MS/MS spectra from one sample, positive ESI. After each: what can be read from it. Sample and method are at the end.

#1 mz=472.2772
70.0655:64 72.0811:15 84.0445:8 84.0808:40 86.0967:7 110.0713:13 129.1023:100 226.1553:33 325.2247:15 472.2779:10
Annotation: Ion formula probably C21H38N5O7+. RT 2.3 min.

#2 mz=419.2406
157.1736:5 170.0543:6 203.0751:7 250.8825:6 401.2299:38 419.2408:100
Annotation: Neutral losses: H2O to 401.2299. Ion formula probably C22H36NaO6+. RT 4.3 min.

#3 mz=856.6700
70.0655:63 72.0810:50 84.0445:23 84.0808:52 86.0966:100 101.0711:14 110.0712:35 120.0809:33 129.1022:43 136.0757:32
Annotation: By mass alone: 86.0966 C5H12N+, 84.0808 C5H10N+, 70.0655 C4H8N+. Often a marker: 86.0966 (leucine or isoleucine immonium), 84.0808 (lysine or pipecolate immonium), 70.0655 (proline immonium); isomers are possible. No confident formula. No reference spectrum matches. RT 4.7 min.

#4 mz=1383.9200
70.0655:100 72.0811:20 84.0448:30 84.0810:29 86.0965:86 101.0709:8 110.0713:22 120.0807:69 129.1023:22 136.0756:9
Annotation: By mass alone: 120.0807 C8H10N+, 86.0965 C5H12N+, 70.0655 C4H8N+. Often a marker: 120.0807 (phenylalanine immonium), 86.0965 (leucine or isoleucine immonium), 70.0655 (proline immonium); isomers are possible. No confident formula. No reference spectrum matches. RT 4.8 min.

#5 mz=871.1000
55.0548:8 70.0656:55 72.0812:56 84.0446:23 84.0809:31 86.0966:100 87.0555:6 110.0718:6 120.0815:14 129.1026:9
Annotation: By mass alone: 86.0966 C5H12N+, 72.0812 C4H10N+, 70.0656 C4H8N+. Often a marker: 86.0966 (leucine or isoleucine immonium), 70.0656 (proline immonium); isomers are possible. No confident formula. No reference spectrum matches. RT 5.6 min.

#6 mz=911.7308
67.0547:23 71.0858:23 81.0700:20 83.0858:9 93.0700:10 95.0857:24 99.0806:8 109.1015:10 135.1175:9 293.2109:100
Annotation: Ion formula probably C57H99O8+. This ion alone may not settle the call. RT 9.7 min.

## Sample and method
Species: Mus musculus
Mass spectrometer: Q Exactive
Preparation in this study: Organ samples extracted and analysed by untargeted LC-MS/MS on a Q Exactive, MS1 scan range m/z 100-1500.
Sex: female
Data set: ABX 3D Mouse Plates 22-28
